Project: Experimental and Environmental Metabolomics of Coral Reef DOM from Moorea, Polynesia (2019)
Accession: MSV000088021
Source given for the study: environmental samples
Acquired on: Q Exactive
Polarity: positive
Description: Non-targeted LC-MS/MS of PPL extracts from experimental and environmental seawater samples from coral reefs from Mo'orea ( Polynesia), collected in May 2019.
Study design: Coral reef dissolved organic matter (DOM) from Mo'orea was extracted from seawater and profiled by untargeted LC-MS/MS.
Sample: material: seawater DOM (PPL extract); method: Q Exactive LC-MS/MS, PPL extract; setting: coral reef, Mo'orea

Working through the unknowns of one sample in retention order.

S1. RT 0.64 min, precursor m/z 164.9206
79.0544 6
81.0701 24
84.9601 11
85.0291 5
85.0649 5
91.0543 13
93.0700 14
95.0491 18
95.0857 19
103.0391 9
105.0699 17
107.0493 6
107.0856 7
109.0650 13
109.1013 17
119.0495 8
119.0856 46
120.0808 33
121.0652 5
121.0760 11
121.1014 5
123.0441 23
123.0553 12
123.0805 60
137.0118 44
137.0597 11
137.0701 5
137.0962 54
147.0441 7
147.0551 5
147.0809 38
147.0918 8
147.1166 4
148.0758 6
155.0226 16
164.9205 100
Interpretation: Unassigned.

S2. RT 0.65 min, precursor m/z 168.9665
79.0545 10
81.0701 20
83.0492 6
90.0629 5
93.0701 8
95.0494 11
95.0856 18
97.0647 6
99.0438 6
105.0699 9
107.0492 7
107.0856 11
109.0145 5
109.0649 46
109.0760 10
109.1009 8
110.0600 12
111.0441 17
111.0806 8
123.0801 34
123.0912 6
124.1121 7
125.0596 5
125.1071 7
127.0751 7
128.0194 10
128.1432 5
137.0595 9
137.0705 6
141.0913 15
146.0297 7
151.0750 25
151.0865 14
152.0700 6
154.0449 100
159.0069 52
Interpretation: Not annotated.

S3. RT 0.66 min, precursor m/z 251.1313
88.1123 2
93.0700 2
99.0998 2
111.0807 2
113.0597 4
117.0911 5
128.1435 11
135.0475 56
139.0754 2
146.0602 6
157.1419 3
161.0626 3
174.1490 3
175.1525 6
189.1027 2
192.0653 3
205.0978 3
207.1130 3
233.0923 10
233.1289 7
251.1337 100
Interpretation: Small ions: 117.0911 C6H13O2+.

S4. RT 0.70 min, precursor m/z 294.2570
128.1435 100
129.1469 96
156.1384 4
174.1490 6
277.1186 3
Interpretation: No confident match or formula.

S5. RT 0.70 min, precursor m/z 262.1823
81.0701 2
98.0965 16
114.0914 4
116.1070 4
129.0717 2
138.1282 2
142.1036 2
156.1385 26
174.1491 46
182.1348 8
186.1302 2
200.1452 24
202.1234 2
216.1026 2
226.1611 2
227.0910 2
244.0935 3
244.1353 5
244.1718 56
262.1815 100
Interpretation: Losses from the precursor: H2O to 244.1718. Small ions: 174.1491 C9H20NO2+, 156.1385 C9H18NO+, 116.1070 C6H14NO+, 114.0914 C6H12NO+, 98.0965 C6H12N+.

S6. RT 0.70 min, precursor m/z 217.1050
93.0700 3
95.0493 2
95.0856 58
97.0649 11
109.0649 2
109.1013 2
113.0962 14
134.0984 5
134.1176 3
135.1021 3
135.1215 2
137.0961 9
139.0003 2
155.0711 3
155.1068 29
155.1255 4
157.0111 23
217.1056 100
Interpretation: Unassigned.

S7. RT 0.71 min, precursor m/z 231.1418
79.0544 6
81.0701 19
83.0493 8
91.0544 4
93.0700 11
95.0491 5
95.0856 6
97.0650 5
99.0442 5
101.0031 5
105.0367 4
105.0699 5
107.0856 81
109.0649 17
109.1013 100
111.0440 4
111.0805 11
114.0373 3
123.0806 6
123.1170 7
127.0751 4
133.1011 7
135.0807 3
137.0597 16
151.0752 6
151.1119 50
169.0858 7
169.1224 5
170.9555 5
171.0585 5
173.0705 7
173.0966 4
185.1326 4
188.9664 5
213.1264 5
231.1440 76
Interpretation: Candidate ion formulas, none certain: C12H23O2S+ (81% of fragment height). Assuming C12H23O2S+: peaks explained: 169.1224 C10H17O2+, 151.1119 C10H15O+, 133.1011 C10H13+, 127.0751 C7H11O2+, 123.1170 C9H15+, 111.0805 C7H11O+, 111.0440 C6H7O2+, 109.1013 C8H13+, 109.0649 C7H9O+, 107.0856 C8H11+, 105.0699 C8H9+, 99.0442 C5H7O2+, 97.0650 C6H9O+, 95.0856 C7H11+, 95.0491 C6H7O+, 93.0700 C7H9+, 83.0493 C5H7O+, 81.0701 C6H9+, 79.0544 C6H7+.

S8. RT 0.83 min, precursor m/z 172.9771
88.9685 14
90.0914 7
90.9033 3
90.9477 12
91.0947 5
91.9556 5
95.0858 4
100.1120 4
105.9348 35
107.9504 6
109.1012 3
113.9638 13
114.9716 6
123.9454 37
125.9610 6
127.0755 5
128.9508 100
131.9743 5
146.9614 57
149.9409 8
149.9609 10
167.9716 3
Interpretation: Likely inorganic or metal-containing ion.

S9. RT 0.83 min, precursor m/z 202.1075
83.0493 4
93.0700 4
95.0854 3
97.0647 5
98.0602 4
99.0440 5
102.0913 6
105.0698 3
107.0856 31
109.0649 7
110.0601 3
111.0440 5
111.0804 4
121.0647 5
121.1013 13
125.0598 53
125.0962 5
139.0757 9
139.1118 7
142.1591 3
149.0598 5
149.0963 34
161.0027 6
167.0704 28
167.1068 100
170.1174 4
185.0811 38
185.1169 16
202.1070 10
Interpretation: Best ion formula, uncertain: C9H16NO4+.

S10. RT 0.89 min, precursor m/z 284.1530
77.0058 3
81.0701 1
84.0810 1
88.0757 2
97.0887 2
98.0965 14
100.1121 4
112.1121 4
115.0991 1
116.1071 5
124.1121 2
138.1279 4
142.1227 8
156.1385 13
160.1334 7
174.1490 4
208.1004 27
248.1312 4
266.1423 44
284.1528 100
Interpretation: Best ion formula, uncertain: C11H26NO5S+.
Peak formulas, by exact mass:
- m/z 77.0058 C2H5OS+
- m/z 88.0757 C4H10NO+
- m/z 98.0965 C6H12N+
- m/z 100.1121 C6H14N+
- m/z 112.1121 C7H14N+
- m/z 116.1071 C6H14NO+
- m/z 124.1121 C8H14N+
- m/z 138.1279 C9H16N+
- m/z 142.1227 C8H16NO+
- m/z 156.1385 C9H18NO+
- m/z 160.1334 C8H18NO2+
- m/z 174.1490 C9H20NO2+
- m/z 208.1004 C8H18NO3S+ (C3H8O2 lost)
- m/z 248.1312 C11H22NO3S+ (2 H2O lost)
- m/z 266.1423 C11H24NO4S+ (H2O lost)
- m/z 284.1528 C11H26NO5S+ (precursor)

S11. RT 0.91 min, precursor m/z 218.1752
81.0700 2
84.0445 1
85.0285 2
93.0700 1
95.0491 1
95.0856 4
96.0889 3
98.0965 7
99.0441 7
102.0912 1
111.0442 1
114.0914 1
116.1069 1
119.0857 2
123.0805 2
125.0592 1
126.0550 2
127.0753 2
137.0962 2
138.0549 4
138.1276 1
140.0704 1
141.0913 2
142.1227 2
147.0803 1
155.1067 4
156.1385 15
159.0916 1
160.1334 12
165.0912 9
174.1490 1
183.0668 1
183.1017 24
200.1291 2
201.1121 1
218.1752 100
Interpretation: C11H24NO3+; most likely C11H23NO3 as [M+H]+. No structure assigned.
Peak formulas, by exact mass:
- m/z 81.0700 C6H9+
- m/z 84.0445 C4H6NO+
- m/z 85.0285 C4H5O2+
- m/z 93.0700 C7H9+
- m/z 95.0491 C6H7O+
- m/z 95.0856 C7H11+
- m/z 98.0965 C6H12N+
- m/z 99.0441 C5H7O2+
- m/z 102.0912 C5H12NO+
- m/z 111.0442 C6H7O2+
- m/z 114.0914 C6H12NO+
- m/z 116.1069 C6H14NO+
- m/z 119.0857 C9H11+ (C2H13NO3 lost)
- m/z 137.0962 C9H13O+ (C2H11NO2 lost)
- m/z 138.1276 C9H16N+ (C2H8O3 lost)
- m/z 141.0913 C8H13O2+ (C3H11NO lost)
- m/z 142.1227 C8H16NO+ (C3H8O2 lost)
- m/z 155.1067 C9H15O2+ (C2H9NO lost)
- m/z 156.1385 C9H18NO+ (C2H6O2 lost)
- m/z 160.1334 C8H18NO2+ (C3H6O lost)
- m/z 174.1490 C9H20NO2+ (C2H4O lost)
- m/z 218.1752 C11H24NO3+ (precursor)

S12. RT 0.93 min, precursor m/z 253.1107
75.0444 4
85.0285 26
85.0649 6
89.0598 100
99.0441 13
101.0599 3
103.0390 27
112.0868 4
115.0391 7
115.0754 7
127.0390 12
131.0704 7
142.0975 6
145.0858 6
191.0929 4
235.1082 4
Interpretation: Candidate ion formulas, none certain: C10H21O5S+ (80% of fragment height). Small ions: 145.0858 C7H13O3+, 142.0975 C6H12N3O+, 131.0704 C6H11O3+, 115.0754 C6H11O2+, 103.0390 C4H7O3+, 89.0598 C4H9O2+, 85.0649 C5H9O+. Commonly read as 89.0598 (polyethylene glycol unit), though other structures fit.

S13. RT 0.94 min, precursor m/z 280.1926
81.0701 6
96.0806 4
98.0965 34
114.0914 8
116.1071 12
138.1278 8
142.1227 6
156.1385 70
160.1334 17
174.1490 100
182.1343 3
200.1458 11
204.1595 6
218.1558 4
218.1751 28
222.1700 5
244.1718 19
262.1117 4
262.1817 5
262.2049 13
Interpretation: Losses from the precursor: 2 H2O to 244.1718. Small ions: 174.1490 C9H20NO2+, 160.1334 C8H18NO2+, 156.1385 C9H18NO+, 142.1227 C8H16NO+, 138.1278 C9H16N+, 116.1071 C6H14NO+, 114.0914 C6H12NO+, 98.0965 C6H12N+, 81.0701 C6H9+.

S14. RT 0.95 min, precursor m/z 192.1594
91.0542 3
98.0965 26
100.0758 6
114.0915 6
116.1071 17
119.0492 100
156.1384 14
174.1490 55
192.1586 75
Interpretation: Likely Triisopropanolamine, CC(O)CN(CC(C)O)CC(C)O (C9H21NO3, [M+H]+). Likely class: Organonitrogen compounds.
Peak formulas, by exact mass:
- m/z 98.0965 C6H12N+ (C3H10O3 lost)
- m/z 100.0758 C5H10NO+ (C4H12O2 lost)
- m/z 114.0915 C6H12NO+ (C3H10O2 lost)
- m/z 116.1071 C6H14NO+ (C3H8O2 lost)
- m/z 156.1384 C9H18NO+ (2 H2O lost)
- m/z 174.1490 C9H20NO2+ (H2O lost)
- m/z 192.1586 C9H22NO3+ (precursor)
Ranked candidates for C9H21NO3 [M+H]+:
- 0.71 Triisopropanolamine, CC(O)CN(CC(C)O)CC(C)O
- 0.29 not listed

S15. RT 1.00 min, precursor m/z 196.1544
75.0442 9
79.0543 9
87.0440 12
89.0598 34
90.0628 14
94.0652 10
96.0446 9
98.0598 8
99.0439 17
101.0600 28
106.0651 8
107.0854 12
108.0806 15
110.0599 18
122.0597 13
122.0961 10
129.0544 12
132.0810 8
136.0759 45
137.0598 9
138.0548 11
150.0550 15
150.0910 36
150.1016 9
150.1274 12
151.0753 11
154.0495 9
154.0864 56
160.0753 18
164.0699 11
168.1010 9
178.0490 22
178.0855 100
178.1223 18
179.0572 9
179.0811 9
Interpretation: Best ion formula, uncertain: C8H22NO4+. This scan alone may not settle the call.

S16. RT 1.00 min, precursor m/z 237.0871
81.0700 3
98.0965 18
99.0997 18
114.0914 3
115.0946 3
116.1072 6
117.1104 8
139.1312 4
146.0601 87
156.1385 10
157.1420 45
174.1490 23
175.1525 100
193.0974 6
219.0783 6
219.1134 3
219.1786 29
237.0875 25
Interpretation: The ion is C11H13N2O4+. This scan alone may not settle the call.
